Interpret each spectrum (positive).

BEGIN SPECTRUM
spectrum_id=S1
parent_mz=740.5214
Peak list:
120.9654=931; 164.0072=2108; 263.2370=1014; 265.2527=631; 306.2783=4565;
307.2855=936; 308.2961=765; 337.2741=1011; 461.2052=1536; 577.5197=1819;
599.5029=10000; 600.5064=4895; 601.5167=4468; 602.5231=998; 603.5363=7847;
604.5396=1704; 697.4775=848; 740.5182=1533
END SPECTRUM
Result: Losses from the precursor: C2H8NO4P to 599.5029. Assigned ions: 603.5363 C39H71O4+, 599.5029 C39H67O4+. C41H75NO8P+; most likely C41H74NO8P as [M+H]+. No structure assigned. Likely class: Glycerophospholipids. It comes off at 786 s.

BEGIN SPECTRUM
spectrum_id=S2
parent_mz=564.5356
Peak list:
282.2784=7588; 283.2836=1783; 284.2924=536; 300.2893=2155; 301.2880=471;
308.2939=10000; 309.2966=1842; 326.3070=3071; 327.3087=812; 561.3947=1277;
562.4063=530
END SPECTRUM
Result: C36H70NO3+; most likely C36H69NO3 as [M+H]+. No structure assigned. Likely class: Fatty Acyls. It comes off at 747 s.
Structure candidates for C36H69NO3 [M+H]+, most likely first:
  CCCCCCCCC=CCCCCCCCC(=O)OCCNC(=O)CCCCCCCCCCCCCCC (in silico) (0.10)
  CCCCCCCCC=CCCCCCCCC(=O)NCCOC(=O)CCCCCCCCCCCCCCC (in silico) (0.09)
  N-hexadecanoyl-N-(2-hydroxyethyl)octadec-9-enamide, CCCCCCCCC=CCCCCCCCC(=O)N(CCO)C(=O)CCCCCCCCCCCCCCC (0.05)
  not listed (0.76)

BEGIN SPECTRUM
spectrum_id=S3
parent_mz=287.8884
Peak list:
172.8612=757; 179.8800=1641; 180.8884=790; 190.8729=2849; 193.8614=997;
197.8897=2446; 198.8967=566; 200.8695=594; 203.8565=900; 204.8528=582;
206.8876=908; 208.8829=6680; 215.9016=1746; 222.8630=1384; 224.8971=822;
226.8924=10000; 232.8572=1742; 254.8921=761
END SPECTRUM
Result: Likely inorganic or metal-containing ion. It comes off at 801 s.

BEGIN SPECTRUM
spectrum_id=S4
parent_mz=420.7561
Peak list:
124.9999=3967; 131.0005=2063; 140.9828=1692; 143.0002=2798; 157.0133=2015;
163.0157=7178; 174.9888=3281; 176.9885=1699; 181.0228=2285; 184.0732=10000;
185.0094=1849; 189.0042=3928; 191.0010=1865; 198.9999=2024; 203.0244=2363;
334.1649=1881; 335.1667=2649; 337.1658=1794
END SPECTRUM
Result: By mass alone: 157.0133 C6H5O5+. Formula: undetermined. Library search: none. It comes off at 793 s.

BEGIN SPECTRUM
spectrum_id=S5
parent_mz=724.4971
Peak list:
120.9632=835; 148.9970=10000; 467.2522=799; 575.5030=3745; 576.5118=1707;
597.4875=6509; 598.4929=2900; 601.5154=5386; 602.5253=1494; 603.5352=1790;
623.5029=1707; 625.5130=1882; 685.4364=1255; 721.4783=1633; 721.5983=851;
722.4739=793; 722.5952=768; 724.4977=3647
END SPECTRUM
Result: Formula: undetermined. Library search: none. It comes off at 744 s.

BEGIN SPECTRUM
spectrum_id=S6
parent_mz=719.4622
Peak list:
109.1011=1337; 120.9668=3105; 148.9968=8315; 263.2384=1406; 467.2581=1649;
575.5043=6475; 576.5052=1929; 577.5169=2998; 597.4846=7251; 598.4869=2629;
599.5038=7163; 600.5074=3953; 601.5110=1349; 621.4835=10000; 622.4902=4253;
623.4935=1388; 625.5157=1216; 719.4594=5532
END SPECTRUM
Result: Losses from the precursor: H3PO4 to 621.4835. C39H69NaO8P+; most likely C39H69O8P as [M+Na]+. No structure assigned. It comes off at 775 s.

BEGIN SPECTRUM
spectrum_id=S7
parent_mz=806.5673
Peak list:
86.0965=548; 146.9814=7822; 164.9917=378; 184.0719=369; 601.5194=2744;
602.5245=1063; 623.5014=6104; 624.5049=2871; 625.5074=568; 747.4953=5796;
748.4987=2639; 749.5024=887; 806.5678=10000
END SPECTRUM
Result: Fragment formulas: 747.4953 C41H73NaO8P+, 601.5194 C39H69O4+, 164.9917 C2H7NaO5P+, 146.9814 C2H5NaO4P+, 86.0965 C5H12N+. Ion formula probably C44H82NNaO8P+. Likely class: Glycerophospholipids. It comes off at 789 s.

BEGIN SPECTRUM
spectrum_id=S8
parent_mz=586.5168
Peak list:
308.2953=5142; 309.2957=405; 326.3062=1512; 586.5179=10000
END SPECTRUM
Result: C36H69NNaO3+; most likely C36H69NO3 as [M+Na]+. No structure assigned. Likely class: Fatty Acyls. Another ion of the same compound would help confirm this. It comes off at 747 s.

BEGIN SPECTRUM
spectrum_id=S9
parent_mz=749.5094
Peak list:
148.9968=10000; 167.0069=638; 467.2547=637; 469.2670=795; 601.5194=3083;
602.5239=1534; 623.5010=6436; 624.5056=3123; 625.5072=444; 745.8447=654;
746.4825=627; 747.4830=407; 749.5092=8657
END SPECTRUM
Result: C41H75NaO8P+; most likely C41H75O8P as [M+Na]+. No structure assigned. It comes off at 773 s.
Structure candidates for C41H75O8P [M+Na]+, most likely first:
  CCCCCC=CCC=CCCCCCCCC(=O)OC(COC(=O)CCCCCCCC=CCCCCCCCC)COP(=O)(O)OCC (0.30)
  CCCCCC=CCC=CCC=CCCCCCCC(=O)OC(COC(=O)CCCCCCCCCCCCCCC)COP(=O)(O)OCC (0.09)
  not listed (0.61)

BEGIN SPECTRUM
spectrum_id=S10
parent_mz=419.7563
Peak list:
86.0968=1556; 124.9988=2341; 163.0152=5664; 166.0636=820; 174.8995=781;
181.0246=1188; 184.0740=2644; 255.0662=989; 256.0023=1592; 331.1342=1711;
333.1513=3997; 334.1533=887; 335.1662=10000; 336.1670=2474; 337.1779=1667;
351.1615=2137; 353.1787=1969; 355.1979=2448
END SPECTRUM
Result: By mass alone: 86.0968 C5H12N+. Formula: undetermined. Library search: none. It comes off at 797 s.

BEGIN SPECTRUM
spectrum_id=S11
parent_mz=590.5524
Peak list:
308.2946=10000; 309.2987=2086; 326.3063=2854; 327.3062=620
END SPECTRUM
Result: Main product ions: 326.3063 C20H40NO2+, 308.2946 C20H38NO+. Tentatively 2-[(9Z)-octadecenoylamino]ethyl (9Z)-octadecenoate, CCCCCCCCC=CCCCCCCCC(=O)NCCOC(=O)CCCCCCCC=CCCCCCCCC or a related isomer (C38H71NO3, [M+H]+). Likely class: Fatty Acyls. It comes off at 750 s.
Structure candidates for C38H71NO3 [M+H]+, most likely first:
  2-[(9Z)-octadecenoylamino]ethyl (9Z)-octadecenoate, CCCCCCCCC=CCCCCCCCC(=O)NCCOC(=O)CCCCCCCC=CCCCCCCCC (0.61)
  not listed (0.39)

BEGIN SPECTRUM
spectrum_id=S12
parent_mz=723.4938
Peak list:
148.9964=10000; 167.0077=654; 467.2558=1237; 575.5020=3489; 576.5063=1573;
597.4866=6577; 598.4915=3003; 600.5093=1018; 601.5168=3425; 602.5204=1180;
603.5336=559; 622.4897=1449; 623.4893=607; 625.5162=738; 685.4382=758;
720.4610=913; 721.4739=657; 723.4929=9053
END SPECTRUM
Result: Assigned ions: 625.5162 C39H70NaO4+, 603.5336 C37H72NaO4+, 601.5168 C37H70NaO4+, 167.0077 C2H9NaO5P+, 148.9964 C2H7NaO4P+. C39H73NaO8P+; most likely C39H73O8P as [M+Na]+. No structure assigned. Likely class: Glycerophospholipids. It comes off at 772 s.
Structure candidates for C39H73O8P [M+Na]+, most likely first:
  1-palmitoyl-2-linoleoyl-glycero-3-phosphoethanol, CCCCCC=CCC=CCCCCCCCC(=O)OC(COC(=O)CCCCCCCCCCCCCCC)COP(=O)(O)OCC (0.30)
  CCCCCC=CCC=CCCCCCCCC(=O)OCC(COP(=O)(O)OCC)OC(=O)CCCCCCCCCCCCCCC (0.10)
  CCCCCCC=CCC=CCCCCCCCC(=O)OC(COC(=O)CCCCCCCCCCCCCC)COP(=O)(O)OCC (0.06)
  CCCCCC=CCC=CCCCCCCCC(=O)OC(COC(=O)C(C)CCCCCCCCCCCCC)COP(=O)(O)OCC (0.05)
  CCCCCC=CCC=CCCCCCCCCCC(=O)OC(COC(=O)CCCCCCCCCCCCC)COP(=O)(O)OCC (0.03)
  not listed (0.46)

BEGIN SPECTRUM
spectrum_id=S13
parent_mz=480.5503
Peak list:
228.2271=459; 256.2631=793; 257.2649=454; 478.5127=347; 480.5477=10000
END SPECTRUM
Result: Ion formula probably C33H70N+. It comes off at 773 s.

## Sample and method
Source given for the study: food metagenome
Instrument: maXis
Preparation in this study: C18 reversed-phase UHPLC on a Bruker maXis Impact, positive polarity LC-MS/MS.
Method: maXis Impact C18 RP-UHPLC positive mode
Setting: food
Material: pistachio baklava
Dataset: GFOP CMI workshop test data
